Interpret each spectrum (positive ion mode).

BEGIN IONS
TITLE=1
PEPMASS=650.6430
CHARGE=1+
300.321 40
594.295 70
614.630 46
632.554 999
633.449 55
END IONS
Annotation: Ion formula C42H84NO3+; adduct and structure open. This scan alone may not settle the call. Much of the strong signal is not assigned to this ion. Elutes at 25.1 min.

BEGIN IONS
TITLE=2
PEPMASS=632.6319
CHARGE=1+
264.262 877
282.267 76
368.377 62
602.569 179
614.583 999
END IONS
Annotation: Tentative composition C42H82NO2+. This scan alone may not settle the call. Much of the strong signal is not assigned to this ion. Elutes at 25.3 min.

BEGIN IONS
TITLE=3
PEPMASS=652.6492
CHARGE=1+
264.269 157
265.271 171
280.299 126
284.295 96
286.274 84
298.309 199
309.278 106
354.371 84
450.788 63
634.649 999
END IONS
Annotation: Tentative composition C42H84NO3+. The selected precursor is its M+2 isotope peak. Elutes at 25.3 min.

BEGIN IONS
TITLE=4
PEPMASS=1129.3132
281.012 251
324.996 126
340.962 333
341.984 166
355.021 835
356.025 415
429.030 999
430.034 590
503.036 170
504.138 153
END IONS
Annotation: Likely siloxane background ion. This scan alone may not settle the call. Elutes at 25.4 min.

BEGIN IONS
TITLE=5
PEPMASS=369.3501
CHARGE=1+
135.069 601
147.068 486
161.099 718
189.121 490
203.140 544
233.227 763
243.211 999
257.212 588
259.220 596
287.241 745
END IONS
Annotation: Tentative composition C27H45+. Much of the strong signal is not assigned to this ion. Elutes at 25.2 min.

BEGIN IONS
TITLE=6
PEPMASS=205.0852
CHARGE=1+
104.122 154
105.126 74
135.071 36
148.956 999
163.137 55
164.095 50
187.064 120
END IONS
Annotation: Tentative composition C12H13O3+. This scan alone may not settle the call. Much of the strong signal is not assigned to this ion. Elutes at 25.1 min.

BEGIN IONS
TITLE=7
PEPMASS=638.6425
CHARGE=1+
266.284 161 C18H36N+
284.295 325 C18H38NO+
302.305 75 C18H40NO2+
354.373 155 C23H48NO+
602.623 66 C41H80NO+ loss of 2 H2O
620.633 999 C41H82NO2+ loss of H2O
END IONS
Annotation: Likely the lipid Cer 41:0;O2 (C41H83NO3, [M+H]+). Elutes at 25.1 min.

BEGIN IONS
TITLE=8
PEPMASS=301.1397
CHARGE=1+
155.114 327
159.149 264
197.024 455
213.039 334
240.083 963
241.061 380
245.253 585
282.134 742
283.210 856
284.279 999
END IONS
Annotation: Tentative composition C16H22NaO4+. This scan alone may not settle the call. Elutes at 25.1 min.

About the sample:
Species: Homo sapiens
MS platform: LTQ Velos ETD
Clinical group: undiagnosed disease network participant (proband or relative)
Method: LC-MS/MS lipidomics positive mode
Material: blood plasma
Data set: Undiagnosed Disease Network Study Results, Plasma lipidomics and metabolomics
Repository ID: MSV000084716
